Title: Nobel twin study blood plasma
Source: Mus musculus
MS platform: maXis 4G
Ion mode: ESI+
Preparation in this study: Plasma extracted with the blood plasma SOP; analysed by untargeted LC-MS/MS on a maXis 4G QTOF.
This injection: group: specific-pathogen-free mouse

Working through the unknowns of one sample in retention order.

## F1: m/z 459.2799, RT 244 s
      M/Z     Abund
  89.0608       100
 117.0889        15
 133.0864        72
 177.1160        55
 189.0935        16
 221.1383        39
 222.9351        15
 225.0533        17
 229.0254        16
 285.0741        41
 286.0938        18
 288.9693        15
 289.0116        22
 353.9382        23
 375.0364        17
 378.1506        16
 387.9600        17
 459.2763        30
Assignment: Likely decaethylene glycol, OCCOCCOCCOCCOCCOCCOCCOCCOCCOCCO (C20H42O11, [M+H]+). Much of the strong signal is not assigned to this ion.

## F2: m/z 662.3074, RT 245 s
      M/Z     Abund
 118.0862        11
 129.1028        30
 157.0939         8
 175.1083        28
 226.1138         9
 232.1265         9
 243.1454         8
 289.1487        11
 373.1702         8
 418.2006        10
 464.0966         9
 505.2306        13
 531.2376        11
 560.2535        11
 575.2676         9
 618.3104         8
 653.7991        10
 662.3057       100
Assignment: Small ions: 129.1028 C6H13N2O+, 118.0862 C5H12NO2+.

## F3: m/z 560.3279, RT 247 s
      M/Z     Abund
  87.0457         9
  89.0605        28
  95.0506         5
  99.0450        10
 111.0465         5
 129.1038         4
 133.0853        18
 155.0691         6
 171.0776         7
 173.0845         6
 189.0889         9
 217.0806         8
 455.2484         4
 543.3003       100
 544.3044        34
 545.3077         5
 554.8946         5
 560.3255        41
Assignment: Ion formula C24H50NO13+; adduct and structure open. A better scan would help confirm this.

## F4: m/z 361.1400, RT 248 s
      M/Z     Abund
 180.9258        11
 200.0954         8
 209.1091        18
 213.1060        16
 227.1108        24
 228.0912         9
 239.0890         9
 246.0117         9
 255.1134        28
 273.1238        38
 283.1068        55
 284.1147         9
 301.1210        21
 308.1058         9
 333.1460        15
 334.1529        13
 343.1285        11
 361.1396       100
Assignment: Tentative composition C18H21N2O6+.

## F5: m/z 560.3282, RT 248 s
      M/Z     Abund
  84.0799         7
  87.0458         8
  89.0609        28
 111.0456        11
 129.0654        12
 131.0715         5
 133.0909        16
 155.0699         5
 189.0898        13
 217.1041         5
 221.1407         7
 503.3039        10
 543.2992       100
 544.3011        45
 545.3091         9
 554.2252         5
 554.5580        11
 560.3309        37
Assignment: Ion formula C24H50NO13+; adduct and structure open. A better scan would help confirm this.

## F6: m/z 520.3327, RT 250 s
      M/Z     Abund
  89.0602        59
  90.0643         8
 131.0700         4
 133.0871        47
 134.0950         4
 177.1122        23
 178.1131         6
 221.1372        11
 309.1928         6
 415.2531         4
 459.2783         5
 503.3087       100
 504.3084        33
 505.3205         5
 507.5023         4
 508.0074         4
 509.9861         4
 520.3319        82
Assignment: Likely undecaethylene glycol, OCCOCCOCCOCCOCCOCCOCCOCCOCCOCCOCCO (C22H46O12, [M+NH4]+). A better scan would help confirm this. (p = 0.78).
Candidates for C22H46O12 [M+NH4]+, with the chance of each: undecaethylene glycol, OCCOCCOCCOCCOCCOCCOCCOCCOCCOCCOCCO, p=78% | something else, p=22%
Assigned peaks: 89.0602 C4H9O2+ (*CCOCCO) | 131.0700 C6H11O3+ | 133.0871 C6H13O3+ (*CCOCCOCCO) | 177.1122 C8H17O4+ (*CCOCCOCCOCCO) | 503.3087 C22H47O12+ (loss of NH3) | 520.3319 precursor

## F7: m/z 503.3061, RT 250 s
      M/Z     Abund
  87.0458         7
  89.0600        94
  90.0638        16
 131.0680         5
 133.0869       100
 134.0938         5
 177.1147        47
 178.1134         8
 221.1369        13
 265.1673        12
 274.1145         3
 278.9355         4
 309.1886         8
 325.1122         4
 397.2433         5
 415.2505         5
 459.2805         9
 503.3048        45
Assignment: Likely undecaethylene glycol, OCCOCCOCCOCCOCCOCCOCCOCCOCCOCCOCCO (C22H46O12, [M+H]+). A better scan would help confirm this. (p = 0.78).
Candidates for C22H46O12 [M+H]+, with the chance of each: undecaethylene glycol, OCCOCCOCCOCCOCCOCCOCCOCCOCCOCCOCCO, p=78% | something else, p=22%
Assigned peaks: 89.0600 C4H9O2+ (*CCOCCO) | 133.0869 C6H13O3+ (*CCOCCOCCO) | 397.2433 C18H37O9+ (*CCOCCOCCOCCOCCOCCOCCOCCOCCO) | 459.2805 C20H43O11+ (loss of C2H4O) | 503.3048 precursor

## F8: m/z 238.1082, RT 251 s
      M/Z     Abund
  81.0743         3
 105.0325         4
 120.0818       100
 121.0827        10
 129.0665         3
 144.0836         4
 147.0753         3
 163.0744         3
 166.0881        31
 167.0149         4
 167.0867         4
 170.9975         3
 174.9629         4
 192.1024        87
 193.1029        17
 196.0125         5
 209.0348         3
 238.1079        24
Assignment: C12H16NO4+; most likely C12H15NO4 as [M+H]+. No structure assigned. Likely class: Carboxylic acids and derivatives. A better scan would help confirm this. (p = 0.92).
Candidates for C12H15NO4 [M+H]+, with the chance of each: N-lactoyl-phenylalanine, CC(O)C(=O)NC(Cc1ccccc1)C(=O)O, p=28% | something else, p=72%
Assigned peaks: 120.0818 C8H10N+ (loss of C4H6O4) | 192.1024 C11H14NO2+ (loss of CH2O2) | 238.1079 precursor

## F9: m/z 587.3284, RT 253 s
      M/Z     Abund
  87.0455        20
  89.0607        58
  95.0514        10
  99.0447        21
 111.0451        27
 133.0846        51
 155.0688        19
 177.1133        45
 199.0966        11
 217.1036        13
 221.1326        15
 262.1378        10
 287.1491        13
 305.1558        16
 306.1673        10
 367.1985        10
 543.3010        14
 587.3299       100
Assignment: Tentative composition C26H51O14+. (p = 0.73).
Assigned peaks: 89.0607 C4H9O2+ | 99.0447 C5H7O2+ | 111.0451 C6H7O2+ | 177.1133 C8H17O4+ | 199.0966 C10H15O4+ | 221.1326 C17H17+ | 287.1491 C14H23O6+ | 305.1558 C21H21O2+ | 367.1985 C16H31O9+ | 543.3010 C24H47O13+ (loss of C2H4O) | 587.3299 precursor

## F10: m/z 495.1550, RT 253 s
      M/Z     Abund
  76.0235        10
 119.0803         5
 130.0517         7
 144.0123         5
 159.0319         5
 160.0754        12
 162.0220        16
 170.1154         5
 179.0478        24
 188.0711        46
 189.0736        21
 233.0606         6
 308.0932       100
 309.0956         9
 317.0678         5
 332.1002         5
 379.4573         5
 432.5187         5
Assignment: Tentative composition C21H27N4O8S+. Likely class: Carboxylic acids and derivatives. (p = 0.54).
Assigned peaks: 144.0123 C5H6NO2S+ | 188.0711 C11H10NO2+ | 317.0678 C16H13O7+ (loss of C5H14N4OS)

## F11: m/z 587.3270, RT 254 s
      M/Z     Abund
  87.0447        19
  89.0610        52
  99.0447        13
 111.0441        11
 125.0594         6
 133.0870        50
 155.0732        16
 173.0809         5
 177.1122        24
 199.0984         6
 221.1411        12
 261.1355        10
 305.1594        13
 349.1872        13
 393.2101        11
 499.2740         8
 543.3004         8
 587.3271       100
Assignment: Tentative composition C26H51O14+. (p = 0.73).
Assigned peaks: 87.0447 C4H7O2+ | 89.0610 C4H9O2+ | 99.0447 C5H7O2+ | 111.0441 C6H7O2+ | 125.0594 C7H9O2+ | 133.0870 C6H13O3+ | 173.0809 C8H13O4+ | 177.1122 C8H17O4+ | 261.1355 C12H21O6+ | 305.1594 C14H25O7+ | 349.1872 C16H29O8+ | 587.3271 precursor

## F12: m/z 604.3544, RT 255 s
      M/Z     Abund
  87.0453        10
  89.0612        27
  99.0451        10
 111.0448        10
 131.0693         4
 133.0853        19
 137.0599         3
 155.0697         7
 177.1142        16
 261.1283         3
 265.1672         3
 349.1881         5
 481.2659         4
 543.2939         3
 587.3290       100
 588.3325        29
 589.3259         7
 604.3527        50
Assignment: C26H54NO14+; most likely C26H50O14 as [M+NH4]+. No structure assigned. A better scan would help confirm this. (p = 0.86).
Candidates for C26H50O14 [M+NH4]+, with the chance of each: OCCOCCOCCOCCOCCOC1COC2C(OCCOCCOCCOCCOCCO)COC12 (in silico), p=8% | O=C(CCCCC(=O)OCCOCCOCCOCCOCCO)OCCOCCOCCOCCOCCO (in silico), p=3% | something else, p=89%
Assigned peaks: 87.0453 C4H7O2+ | 99.0451 C5H7O2+ | 111.0448 C6H7O2+ | 587.3290 C26H51O14+ (loss of NH3) | 604.3527 precursor

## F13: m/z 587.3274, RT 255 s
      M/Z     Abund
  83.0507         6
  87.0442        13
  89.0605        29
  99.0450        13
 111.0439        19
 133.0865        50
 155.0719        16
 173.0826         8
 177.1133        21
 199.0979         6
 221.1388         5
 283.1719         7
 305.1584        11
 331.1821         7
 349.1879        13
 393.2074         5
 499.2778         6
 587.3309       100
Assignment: Tentative composition C26H51O14+. (p = 0.73).
Assigned peaks: 87.0442 C4H7O2+ | 89.0605 C4H9O2+ | 99.0450 C5H7O2+ | 111.0439 C6H7O2+ | 133.0865 C6H13O3+ | 155.0719 C8H11O3+ | 177.1133 C8H17O4+ | 199.0979 C10H15O4+ | 221.1388 C10H21O5+ | 349.1879 C16H29O8+ | 499.2778 C22H43O12+ (loss of C4H8O2) | 587.3309 precursor

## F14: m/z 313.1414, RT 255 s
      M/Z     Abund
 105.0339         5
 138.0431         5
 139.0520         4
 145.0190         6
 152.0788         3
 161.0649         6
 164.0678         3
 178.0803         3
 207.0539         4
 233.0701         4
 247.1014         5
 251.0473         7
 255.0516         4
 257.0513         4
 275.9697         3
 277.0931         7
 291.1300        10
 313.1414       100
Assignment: Tentative composition C17H22NaO4+. This ion alone may not settle the call.

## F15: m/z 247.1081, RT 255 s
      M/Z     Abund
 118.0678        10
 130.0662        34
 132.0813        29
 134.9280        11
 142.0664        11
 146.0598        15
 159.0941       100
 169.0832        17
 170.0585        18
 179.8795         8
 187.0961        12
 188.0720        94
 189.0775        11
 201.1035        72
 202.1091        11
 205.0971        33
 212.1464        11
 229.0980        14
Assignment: Ion formula C13H15N2O3+; adduct and structure open. A better scan would help confirm this. (p = 0.97).
Assigned peaks: 130.0662 C9H8N+ (loss of C4H7NO3) | 132.0813 C9H10N+ (loss of C4H5NO3) | 142.0664 C10H8N+ (loss of C3H7NO3) | 146.0598 C9H8NO+ (loss of C4H7NO2) | 188.0720 C11H10NO2+ (loss of C2H5NO) | 201.1035 C12H13N2O+ (loss of CH2O2) | 205.0971 C11H13N2O2+ (loss of C2H2O) | 229.0980 C13H13N2O2+ (loss of H2O)

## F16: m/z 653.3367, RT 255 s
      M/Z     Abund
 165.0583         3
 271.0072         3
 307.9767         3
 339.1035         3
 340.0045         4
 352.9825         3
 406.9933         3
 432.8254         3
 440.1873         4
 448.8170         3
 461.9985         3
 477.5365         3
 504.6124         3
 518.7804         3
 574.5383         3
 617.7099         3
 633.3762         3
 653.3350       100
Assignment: Ion formula C28H54NaO15+; adduct and structure open. This ion alone may not settle the call.

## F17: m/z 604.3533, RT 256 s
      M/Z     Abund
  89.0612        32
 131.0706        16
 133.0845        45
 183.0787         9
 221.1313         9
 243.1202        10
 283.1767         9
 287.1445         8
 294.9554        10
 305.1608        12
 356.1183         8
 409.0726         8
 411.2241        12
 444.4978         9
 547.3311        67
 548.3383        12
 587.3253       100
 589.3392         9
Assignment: Ion formula C26H54NO14+; adduct and structure open. A better scan would help confirm this.

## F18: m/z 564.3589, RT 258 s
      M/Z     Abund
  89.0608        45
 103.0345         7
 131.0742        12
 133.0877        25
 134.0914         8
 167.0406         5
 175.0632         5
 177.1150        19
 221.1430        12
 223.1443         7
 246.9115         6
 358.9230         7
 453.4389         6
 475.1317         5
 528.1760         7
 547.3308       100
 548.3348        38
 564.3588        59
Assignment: Ion formula C24H54NO13+; adduct and structure open. A better scan would help confirm this.

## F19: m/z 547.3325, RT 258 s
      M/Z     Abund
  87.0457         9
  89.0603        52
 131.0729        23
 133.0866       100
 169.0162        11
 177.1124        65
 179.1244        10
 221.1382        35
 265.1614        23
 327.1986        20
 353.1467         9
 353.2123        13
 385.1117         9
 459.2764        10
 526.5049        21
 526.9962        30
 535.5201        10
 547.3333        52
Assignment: Likely dodecaethylene glycol, OCCOCCOCCOCCOCCOCCOCCOCCOCCOCCOCCOCCO (C24H50O13, [M+H]+). (p = 0.78).
Candidates for C24H50O13 [M+H]+, with the chance of each: dodecaethylene glycol, OCCOCCOCCOCCOCCOCCOCCOCCOCCOCCOCCOCCO, p=78% | OCCOCCOCCOCCOCCOCCCCOCCOCCOCCOCCOCCOO, p=12% | COC(COCCOCCOCCOCCOCCOCCOCCOCCOCCOCCO)OC, p=3% | something else, p=7%
Assigned peaks: 89.0603 C4H9O2+ (*CCOCCO) | 133.0866 C6H13O3+ (*CCOCCOCCO) | 177.1124 C8H17O4+ (*CCOCCOCCOCCO) | 547.3333 precursor

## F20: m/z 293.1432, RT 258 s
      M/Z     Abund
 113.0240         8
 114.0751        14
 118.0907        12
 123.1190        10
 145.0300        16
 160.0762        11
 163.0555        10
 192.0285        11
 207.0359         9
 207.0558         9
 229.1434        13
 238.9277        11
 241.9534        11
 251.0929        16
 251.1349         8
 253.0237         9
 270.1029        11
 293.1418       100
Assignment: Neutral losses: C2H2O to 251.1349.

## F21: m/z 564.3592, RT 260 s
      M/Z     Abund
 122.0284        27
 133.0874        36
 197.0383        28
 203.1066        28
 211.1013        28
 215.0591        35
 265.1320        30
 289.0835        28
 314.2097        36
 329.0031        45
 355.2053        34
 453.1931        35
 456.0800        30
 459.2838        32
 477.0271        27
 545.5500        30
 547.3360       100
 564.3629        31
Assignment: Ion formula C24H54NO13+; adduct and structure open. A better scan would help confirm this.

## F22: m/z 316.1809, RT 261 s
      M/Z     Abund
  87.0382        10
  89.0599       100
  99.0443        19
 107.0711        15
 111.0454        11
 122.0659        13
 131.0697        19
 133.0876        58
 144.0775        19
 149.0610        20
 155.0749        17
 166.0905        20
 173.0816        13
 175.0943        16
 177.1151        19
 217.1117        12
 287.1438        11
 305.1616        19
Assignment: Small ions: 144.0775 C5H10N3O2+, 107.0711 C4H11O3+, 99.0443 C5H7O2+, 89.0599 C4H9O2+.

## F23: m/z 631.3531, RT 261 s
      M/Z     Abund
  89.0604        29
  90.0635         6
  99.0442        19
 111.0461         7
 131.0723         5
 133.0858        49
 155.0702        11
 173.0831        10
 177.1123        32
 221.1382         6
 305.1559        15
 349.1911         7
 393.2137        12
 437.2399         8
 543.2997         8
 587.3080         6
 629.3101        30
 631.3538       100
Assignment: C28H55O15+; most likely C28H54O15 as [M+H]+. No structure assigned. (p = 0.71).
Candidates for C28H54O15 [M+H]+, with the chance of each: OCCOCCOCCOCCOCCOCCOC1COC2C(OCCOCCOCCOCCOCCO)COC12 (in silico), p=5% | O=C(O)CCCCC(=O)OCCOCCOCCOCCOCCOCCOCCOCCOCCOCCOCCO, p=4% | O=C(CCCCC(=O)OCCOCCOCCOCCOCCOCCO)OCCOCCOCCOCCOCCO (in silico), p=3% | something else, p=88%
Assigned peaks: 89.0604 C4H9O2+ | 99.0442 C5H7O2+ | 133.0858 C6H13O3+ | 155.0702 C8H11O3+ | 177.1123 C8H17O4+ | 305.1559 C21H21O2+ | 393.2137 C18H33O9+ | 437.2399 C20H37O10+ (loss of C8H18O5) | 631.3538 precursor

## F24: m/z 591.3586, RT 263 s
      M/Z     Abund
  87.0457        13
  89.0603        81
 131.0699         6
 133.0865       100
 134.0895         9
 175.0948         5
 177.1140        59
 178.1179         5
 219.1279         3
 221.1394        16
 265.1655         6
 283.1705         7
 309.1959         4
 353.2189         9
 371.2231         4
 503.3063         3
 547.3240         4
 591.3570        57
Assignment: Small ions: 133.0865 C6H13O3+, 89.0603 C4H9O2+.

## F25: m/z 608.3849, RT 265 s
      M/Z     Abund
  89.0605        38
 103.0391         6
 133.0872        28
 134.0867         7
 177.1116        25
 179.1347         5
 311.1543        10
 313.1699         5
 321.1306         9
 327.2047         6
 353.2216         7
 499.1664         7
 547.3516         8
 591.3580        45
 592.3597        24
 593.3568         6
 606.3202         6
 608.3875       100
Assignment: Tentative composition C26H58NO14+.
